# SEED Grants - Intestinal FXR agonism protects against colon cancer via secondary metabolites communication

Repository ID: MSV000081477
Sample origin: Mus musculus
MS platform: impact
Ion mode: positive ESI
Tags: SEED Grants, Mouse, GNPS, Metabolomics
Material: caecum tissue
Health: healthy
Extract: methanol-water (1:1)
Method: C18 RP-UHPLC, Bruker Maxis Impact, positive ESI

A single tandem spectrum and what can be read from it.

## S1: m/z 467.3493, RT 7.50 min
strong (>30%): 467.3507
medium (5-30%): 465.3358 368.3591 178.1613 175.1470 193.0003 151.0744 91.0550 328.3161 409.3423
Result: The ion is C29H48NaO3+. Another ion of the same compound would help confirm this.
